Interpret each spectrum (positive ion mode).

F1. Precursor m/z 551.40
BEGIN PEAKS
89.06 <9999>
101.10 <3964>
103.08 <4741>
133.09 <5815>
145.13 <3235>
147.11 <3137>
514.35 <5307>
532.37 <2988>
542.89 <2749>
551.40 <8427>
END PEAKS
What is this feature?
Likely multiply charged ion. Another ion of the same compound would help confirm this. It comes off at 118 s. CE 20.

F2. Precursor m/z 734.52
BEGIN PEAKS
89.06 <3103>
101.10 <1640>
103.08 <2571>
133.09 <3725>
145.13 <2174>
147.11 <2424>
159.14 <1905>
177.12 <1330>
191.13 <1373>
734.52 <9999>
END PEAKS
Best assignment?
Likely multiply charged ion. Another ion of the same compound would help confirm this. The spectrum may be mixed. It comes off at 118 s. CE 20.

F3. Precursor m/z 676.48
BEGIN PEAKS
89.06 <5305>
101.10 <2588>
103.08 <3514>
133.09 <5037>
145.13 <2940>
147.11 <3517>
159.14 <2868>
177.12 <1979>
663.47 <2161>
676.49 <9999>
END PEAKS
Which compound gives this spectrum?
Ion formula C32H70NO13+; adduct and structure open. A better scan would help confirm this. The spectrum may be mixed. It comes off at 119 s. CE 20.

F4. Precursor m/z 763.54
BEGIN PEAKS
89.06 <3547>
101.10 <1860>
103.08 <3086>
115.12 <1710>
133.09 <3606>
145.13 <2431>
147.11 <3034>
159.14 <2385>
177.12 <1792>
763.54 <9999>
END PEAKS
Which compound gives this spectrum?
Likely multiply charged ion. Another ion of the same compound would help confirm this. The spectrum may be mixed. It comes off at 119 s. CE 20.

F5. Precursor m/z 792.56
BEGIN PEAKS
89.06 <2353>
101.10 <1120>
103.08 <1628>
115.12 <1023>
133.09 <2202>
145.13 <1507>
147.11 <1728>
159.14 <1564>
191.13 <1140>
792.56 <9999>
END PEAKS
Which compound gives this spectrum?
Likely multiply charged ion. Another ion of the same compound would help confirm this. The spectrum may be mixed. It comes off at 119 s. CE 20.

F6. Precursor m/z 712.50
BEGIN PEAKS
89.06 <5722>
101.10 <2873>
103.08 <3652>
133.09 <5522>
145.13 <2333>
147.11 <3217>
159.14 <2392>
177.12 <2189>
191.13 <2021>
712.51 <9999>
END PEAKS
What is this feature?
Likely multiply charged ion. Another ion of the same compound would help confirm this. The spectrum may be mixed. It comes off at 119 s. CE 20.

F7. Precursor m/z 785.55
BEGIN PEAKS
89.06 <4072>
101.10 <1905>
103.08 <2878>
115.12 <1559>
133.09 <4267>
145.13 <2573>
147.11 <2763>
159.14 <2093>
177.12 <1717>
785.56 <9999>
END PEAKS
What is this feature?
Likely multiply charged ion. Another ion of the same compound would help confirm this. The spectrum may be mixed. It comes off at 120 s. CE 20.

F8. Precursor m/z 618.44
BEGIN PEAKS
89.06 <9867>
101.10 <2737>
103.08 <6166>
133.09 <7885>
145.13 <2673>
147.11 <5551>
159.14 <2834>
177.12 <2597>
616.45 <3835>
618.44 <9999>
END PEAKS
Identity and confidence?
Ion formula C29H64NO12+; adduct and structure open. A better scan would help confirm this. The spectrum may be mixed. It comes off at 122 s. CE 20.

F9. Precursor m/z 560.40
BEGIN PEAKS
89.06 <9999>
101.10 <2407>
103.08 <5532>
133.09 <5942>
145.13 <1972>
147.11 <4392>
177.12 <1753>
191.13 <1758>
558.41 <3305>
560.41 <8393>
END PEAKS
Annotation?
Ion formula C26H58NO11+; adduct and structure open. A better scan would help confirm this. It comes off at 125 s. CE 20.

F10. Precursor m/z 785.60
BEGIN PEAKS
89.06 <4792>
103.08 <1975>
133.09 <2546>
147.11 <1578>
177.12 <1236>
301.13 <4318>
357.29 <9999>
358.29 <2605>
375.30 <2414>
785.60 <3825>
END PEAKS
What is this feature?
Ion formula C48H81O8+; adduct and structure open. A better scan would help confirm this. The spectrum may be mixed. It comes off at 183 s. CE 20.

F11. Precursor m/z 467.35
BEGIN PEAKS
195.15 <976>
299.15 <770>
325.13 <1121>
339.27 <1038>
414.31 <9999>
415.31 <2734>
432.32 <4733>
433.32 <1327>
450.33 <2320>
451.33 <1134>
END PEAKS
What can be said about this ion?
[M+NH4]+ of C26H43NO5; probably Glycoursodeoxycholic acid, CC(CCC(=O)NCC(=O)O)C1CCC2C3C(O)CC4CC(O)CCC4(C)C3CCC12C or a near isomer. Likely class: Steroids and steroid derivatives. A better scan would help confirm this. It comes off at 230 s. CE 20.
Candidates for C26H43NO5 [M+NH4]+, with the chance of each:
  Glycohyodeoxycholic acid, CC(CCC(=O)NCC(=O)O)C1CCC2C3CC(O)C4CC(O)CCC4(C)C3CCC12C (0.09)
  Glycoursodeoxycholic acid, CC(CCC(=O)NCC(=O)O)C1CCC2C3C(O)CC4CC(O)CCC4(C)C3CCC12C (0.08)
  glycodeoxycholic acid, CC(CCC(=O)NCC(=O)O)C1CCC2C3CCC4CC(O)CCC4(C)C3CC(O)C12C (0.06)
  none of these (0.77)

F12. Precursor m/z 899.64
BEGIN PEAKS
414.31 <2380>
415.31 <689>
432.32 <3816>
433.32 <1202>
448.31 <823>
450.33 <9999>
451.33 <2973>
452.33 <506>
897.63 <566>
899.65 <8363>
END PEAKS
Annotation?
Ion formula C52H87N2O10+; adduct and structure open. A better scan would help confirm this. It comes off at 240 s. CE 20.
Candidates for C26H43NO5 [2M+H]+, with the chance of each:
  Glycoursodeoxycholic acid, CC(CCC(=O)NCC(=O)O)C1CCC2C3C(O)CC4CC(O)CCC4(C)C3CCC12C (0.30)
  glycodeoxycholic acid, CC(CCC(=O)NCC(=O)O)C1CCC2C3CCC4CC(O)CCC4(C)C3CC(O)C12C (0.05)
  Glycohyodeoxycholic acid, CC(CCC(=O)NCC(=O)O)C1CCC2C3CC(O)C4CC(O)CCC4(C)C3CCC12C (0.05)
  none of these (0.60)

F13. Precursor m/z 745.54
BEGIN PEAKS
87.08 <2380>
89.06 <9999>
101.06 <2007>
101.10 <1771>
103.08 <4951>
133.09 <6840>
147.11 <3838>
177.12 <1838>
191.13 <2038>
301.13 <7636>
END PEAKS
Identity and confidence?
Tentative composition C36H77N2O13+. Another ion of the same compound would help confirm this. The spectrum may be mixed. It comes off at 244 s. CE 20.

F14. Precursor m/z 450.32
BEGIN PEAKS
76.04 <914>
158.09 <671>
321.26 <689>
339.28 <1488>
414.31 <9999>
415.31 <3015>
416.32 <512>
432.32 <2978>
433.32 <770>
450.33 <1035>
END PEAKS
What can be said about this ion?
Ion formula C26H44NO5+; adduct and structure open. A better scan would help confirm this. It comes off at 249 s. CE 20.

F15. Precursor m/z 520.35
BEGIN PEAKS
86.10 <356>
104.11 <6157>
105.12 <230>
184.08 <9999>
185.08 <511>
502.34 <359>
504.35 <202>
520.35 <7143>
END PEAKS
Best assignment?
Tentative composition C26H50NO9+. The call may need more than this one scan. It comes off at 264 s. CE 20.

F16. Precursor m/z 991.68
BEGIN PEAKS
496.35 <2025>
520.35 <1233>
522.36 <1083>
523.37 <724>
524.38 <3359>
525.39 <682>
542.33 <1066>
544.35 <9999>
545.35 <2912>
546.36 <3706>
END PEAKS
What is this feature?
Ion formula C48H101N2O14P2+; adduct and structure open. A better scan would help confirm this. It comes off at 267 s. CE 20.

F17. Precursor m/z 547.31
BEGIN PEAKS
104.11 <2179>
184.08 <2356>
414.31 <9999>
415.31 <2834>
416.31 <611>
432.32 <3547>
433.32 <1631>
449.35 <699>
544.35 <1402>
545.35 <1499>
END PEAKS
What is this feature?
Tentative composition C28H43N4O7+. The call may need more than this one scan. It comes off at 300 s. CE 20.

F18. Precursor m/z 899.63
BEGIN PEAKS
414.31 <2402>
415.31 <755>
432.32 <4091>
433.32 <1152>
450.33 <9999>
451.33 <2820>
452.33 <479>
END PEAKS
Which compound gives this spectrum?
Ion formula C52H87N2O10+; adduct and structure open. A better scan would help confirm this. It comes off at 325 s. CE 20.
Candidates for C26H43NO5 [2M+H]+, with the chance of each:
  Glycoursodeoxycholic acid, CC(CCC(=O)NCC(=O)O)C1CCC2C3C(O)CC4CC(O)CCC4(C)C3CCC12C (0.30)
  glycodeoxycholic acid, CC(CCC(=O)NCC(=O)O)C1CCC2C3CCC4CC(O)CCC4(C)C3CC(O)C12C (0.05)
  Glycohyodeoxycholic acid, CC(CCC(=O)NCC(=O)O)C1CCC2C3CC(O)C4CC(O)CCC4(C)C3CCC12C (0.05)
  none of these (0.60)

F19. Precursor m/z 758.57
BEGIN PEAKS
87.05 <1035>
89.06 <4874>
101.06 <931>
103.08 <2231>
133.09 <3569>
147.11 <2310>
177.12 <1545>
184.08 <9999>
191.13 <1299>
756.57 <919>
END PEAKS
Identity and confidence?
Ion formula C42H81NO8P+; adduct and structure open. A better scan would help confirm this. It comes off at 326 s. CE 20.

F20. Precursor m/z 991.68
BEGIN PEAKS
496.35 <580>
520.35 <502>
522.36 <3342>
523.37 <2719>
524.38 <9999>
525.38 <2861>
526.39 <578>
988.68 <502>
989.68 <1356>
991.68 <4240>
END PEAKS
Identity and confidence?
Ion formula C48H101N2O14P2+; adduct and structure open. A better scan would help confirm this. It comes off at 339 s. CE 20.

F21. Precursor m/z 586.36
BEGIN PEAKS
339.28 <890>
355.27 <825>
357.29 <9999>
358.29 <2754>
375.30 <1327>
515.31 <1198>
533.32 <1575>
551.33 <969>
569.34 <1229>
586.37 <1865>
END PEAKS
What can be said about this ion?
Tentative composition C30H52NO10+. Another ion of the same compound would help confirm this. It comes off at 350 s. CE 20.

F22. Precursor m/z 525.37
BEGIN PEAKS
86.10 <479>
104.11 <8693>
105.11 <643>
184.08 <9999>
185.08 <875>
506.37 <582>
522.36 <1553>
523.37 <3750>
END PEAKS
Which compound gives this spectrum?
Ion formula C26H55NO7P+; adduct and structure open. What was isolated is the M+1 isotope of that ion. It comes off at 358 s. CE 20.

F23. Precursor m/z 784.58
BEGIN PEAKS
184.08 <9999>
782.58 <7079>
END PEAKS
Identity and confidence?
Tentative composition C44H83NO8P+. A better scan would help confirm this. It comes off at 363 s. CE 20.

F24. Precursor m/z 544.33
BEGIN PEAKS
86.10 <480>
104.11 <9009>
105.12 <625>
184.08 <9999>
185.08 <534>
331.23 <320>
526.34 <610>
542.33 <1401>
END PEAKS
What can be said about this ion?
Tentative composition C26H52NNaO7P+. Another ion of the same compound would help confirm this. It comes off at 364 s. CE 20.

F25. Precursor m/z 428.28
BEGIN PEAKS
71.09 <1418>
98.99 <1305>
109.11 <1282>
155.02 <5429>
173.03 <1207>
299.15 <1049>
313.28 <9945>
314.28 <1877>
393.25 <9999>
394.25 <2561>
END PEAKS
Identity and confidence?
Tentative composition C19H42NO9+. The call may need more than this one scan. It comes off at 367 s. CE 20.

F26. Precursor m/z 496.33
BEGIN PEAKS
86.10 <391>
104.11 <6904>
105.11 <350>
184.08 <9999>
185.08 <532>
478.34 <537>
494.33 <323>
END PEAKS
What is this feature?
Ion formula C24H51NO7P+; adduct and structure open. A better scan would help confirm this. It comes off at 368 s. CE 20.

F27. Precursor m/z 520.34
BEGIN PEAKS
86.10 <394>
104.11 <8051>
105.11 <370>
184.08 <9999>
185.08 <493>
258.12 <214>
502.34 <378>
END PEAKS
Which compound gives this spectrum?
Ion formula C26H51NO7P+; adduct and structure open. A better scan would help confirm this. It comes off at 378 s. CE 20.

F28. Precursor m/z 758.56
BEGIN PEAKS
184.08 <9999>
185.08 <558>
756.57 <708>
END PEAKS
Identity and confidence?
Tentative composition C42H79NO8P+. What was isolated is the M+2 isotope of that ion. It comes off at 384 s. CE 20.

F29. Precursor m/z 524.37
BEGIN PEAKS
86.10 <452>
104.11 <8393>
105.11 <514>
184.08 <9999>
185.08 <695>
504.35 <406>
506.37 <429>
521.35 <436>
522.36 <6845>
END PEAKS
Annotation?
Ion formula C26H55NO7P+; adduct and structure open. A better scan would help confirm this. It comes off at 387 s. CE 20.

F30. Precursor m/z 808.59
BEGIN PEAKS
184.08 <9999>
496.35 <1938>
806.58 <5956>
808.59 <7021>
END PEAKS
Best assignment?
Tentative composition C44H84NNaO8P+. Another ion of the same compound would help confirm this. It comes off at 387 s. CE 20.

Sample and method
Sample origin: Homo sapiens
Mass spectrometer: Bruker Impact II QqTOF
Method: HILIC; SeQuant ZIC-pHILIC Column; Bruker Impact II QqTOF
Material: serum
Clinical group: compensated NAFLD-related cirrhosis
Sample: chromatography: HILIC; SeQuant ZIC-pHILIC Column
Project: Cirrhosis-related metabolomics study
